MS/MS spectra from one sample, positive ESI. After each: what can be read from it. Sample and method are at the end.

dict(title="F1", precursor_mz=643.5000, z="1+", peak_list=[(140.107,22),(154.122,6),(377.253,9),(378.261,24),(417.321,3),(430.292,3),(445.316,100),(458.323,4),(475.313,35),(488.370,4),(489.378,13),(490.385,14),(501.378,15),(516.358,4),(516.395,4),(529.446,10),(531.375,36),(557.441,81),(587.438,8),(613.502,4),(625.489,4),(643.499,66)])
Tentative formulas, best first: C39H67N2O5+ (score 0.22, explains 100%). Elutes at 22.9 min.

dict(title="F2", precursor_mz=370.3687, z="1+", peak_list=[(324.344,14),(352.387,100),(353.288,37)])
Best ion formula, uncertain: C23H48NO2+. This scan alone may not settle the call. Much of the strong signal is not assigned to this ion. Elutes at 24.0 min.

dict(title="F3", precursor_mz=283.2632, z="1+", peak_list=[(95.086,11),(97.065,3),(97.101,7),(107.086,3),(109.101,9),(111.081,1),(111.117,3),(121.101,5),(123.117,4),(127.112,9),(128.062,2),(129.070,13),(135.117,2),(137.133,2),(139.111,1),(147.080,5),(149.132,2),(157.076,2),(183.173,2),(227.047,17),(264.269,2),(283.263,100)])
Likely formula C18H34O2 ([M+H]+, ion C18H35O2+). Estimated probability 0.72. Elutes at 23.5 min.
Fragment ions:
- 95.086: C7H11+ loss of C11H24O2
- 97.065: C6H9O+ loss of C12H26O
- 97.101: C7H13+ loss of C11H22O2
- 107.086: C8H11+ loss of C10H24O2
- 109.101: C8H13+ loss of C10H22O2
- 111.081: C7H11O+ loss of C11H24O
- 111.117: C8H15+ loss of C10H20O2
- 121.101: C9H13+ loss of C9H22O2
- 123.117: C9H15+ loss of C9H20O2
- 127.112: C8H15O+ loss of C10H20O
- 135.117: C10H15+ loss of C8H20O2
- 137.133: C10H17+ loss of C8H18O2
- 139.111: C9H15O+ loss of C9H20O
- 149.132: C11H17+ loss of C7H18O2
- 183.173: C12H23O+ loss of C6H12O
- 283.263: C18H35O2+ (precursor)

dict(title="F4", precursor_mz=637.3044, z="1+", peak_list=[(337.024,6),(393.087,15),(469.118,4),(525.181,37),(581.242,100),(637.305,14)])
Best ion formula, uncertain: C33H51O8P2+. This ion alone may not settle the call. Estimated probability 0.64. Elutes at 23.0 min.
Fragment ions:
- 393.087: C15H23O8P2+
- 469.118: C21H27O8P2+ loss of C12H24
- 525.181: C25H35O8P2+ loss of C8H16
- 581.242: C29H43O8P2+ loss of C4H8
- 637.305: C33H51O8P2+ (precursor)

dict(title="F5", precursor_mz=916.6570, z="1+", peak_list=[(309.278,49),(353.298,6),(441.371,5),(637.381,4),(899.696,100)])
Best ion formula, uncertain: C46H94NO16+. This scan alone may not settle the call. Much of the strong signal is not assigned to this ion. Elutes at 23.2 min.

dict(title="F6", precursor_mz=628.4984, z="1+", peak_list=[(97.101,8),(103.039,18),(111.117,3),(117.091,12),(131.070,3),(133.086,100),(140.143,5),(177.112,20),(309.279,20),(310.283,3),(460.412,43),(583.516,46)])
Likely formula C32H66O10 ([M+NH4]+, ion C32H70NO10+). Estimated probability 0.96. Elutes at 22.7 min.
Possible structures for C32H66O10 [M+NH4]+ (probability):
- CCCCCCCCCCCCCCOCCOCCOCCOCCOCCOCCOCCOCCOCCO: 0.30
- other: 0.70
Fragment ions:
- 97.101: C7H13+
- 103.039: C4H7O3+
- 117.091: C6H13O2+
- 133.086: C6H13O3+
- 177.112: C8H17O4+
- 309.279: C20H37O2+

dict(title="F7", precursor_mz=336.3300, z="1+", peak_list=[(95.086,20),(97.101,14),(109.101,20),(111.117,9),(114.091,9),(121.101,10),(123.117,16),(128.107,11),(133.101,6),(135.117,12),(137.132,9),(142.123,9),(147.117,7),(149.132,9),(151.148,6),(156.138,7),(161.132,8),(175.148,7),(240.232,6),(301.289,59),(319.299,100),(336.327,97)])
Small ions: 135.117 C10H15+, 133.101 C10H13+, 123.117 C9H15+, 121.101 C9H13+, 111.117 C8H15+, 109.101 C8H13+, 97.101 C7H13+, 95.086 C7H11+. Elutes at 24.2 min.

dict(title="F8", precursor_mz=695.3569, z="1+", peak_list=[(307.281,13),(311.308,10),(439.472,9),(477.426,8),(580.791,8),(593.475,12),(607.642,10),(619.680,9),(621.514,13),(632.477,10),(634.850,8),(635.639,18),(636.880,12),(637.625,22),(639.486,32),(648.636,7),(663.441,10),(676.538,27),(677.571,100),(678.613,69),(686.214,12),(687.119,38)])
Best ion formula, uncertain: C35H57N2O8P2+. This ion alone may not settle the call. Much of the strong signal is not assigned to this ion. Elutes at 23.0 min.

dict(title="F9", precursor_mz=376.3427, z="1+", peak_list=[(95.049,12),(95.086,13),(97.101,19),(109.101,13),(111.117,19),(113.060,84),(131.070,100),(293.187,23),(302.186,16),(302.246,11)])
Best ion formula, uncertain: C21H46NO4+. Estimated probability 0.66. Elutes at 24.2 min.
Possible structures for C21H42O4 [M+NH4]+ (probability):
- 2-methyl-6-[(2R)-pentadecan-2-yl]oxyoxane-3,5-diol, CCCCCCCCCCCCCC(C)OC1OC(C)C(O)CC1O: 0.31
- other: 0.69
Fragment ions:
- 95.049: C6H7O+
- 95.086: C7H11+
- 97.101: C7H13+
- 109.101: C8H13+
- 111.117: C8H15+
- 113.060: C6H9O2+
- 131.070: C6H11O3+

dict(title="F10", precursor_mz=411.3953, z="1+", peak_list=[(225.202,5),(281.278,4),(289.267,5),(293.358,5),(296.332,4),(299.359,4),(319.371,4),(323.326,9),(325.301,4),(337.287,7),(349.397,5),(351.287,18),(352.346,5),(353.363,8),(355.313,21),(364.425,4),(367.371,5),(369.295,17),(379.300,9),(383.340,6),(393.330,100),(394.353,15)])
Best ion formula, uncertain: C25H51N2O2+. This ion alone may not settle the call. Much of the strong signal is not assigned to this ion. Elutes at 24.0 min.

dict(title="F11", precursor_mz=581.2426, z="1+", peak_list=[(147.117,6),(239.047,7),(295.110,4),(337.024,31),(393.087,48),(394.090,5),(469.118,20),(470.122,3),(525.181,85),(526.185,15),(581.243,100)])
Neutral losses: C4H8 to 525.181. Small ions: 147.117 C11H15+. Elutes at 23.1 min.

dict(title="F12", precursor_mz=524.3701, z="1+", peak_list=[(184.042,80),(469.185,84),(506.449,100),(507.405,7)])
Composition C26H55NO7P+; not identified further. This scan alone may not settle the call. Much of the strong signal is not assigned to this ion. Elutes at 23.0 min.

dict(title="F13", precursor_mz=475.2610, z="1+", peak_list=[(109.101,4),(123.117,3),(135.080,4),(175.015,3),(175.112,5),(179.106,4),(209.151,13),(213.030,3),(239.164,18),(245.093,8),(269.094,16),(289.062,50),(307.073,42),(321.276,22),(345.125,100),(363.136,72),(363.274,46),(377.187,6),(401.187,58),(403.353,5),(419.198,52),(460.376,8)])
Tentative formulas, best first: C26H39N2O4S+ (score 0.09, explains 94%). Neutral losses: C4H8 to 419.198. Elutes at 23.8 min.

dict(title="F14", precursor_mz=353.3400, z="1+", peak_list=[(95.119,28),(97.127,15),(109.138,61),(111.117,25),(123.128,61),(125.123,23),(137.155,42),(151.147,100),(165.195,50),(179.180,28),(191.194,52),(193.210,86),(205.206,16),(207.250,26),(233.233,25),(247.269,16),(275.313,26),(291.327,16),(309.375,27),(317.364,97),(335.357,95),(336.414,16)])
Composition C23H45O2+; not identified further. This scan alone may not settle the call. Much of the strong signal is not assigned to this ion. Elutes at 23.7 min.

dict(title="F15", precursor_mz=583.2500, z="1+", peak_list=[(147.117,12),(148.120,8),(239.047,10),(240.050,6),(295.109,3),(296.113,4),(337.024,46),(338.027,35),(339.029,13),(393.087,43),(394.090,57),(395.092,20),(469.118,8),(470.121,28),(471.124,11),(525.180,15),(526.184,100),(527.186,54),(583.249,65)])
Neutral losses: C4H8 to 527.186. Small ions: 147.117 C11H15+. Elutes at 23.4 min.

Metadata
Sample origin: Homo sapiens
Acquired on: LTQ Orbitrap Velos
Preparation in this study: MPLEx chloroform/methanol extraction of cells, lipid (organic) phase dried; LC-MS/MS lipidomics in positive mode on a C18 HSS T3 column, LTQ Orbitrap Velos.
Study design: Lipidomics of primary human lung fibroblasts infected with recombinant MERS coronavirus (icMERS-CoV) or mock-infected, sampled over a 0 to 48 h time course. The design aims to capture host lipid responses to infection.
Treatment: icMERS-CoV infection
Method: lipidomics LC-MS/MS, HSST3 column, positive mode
Material: primary lung fibroblasts
Time: 12 h
Dataset: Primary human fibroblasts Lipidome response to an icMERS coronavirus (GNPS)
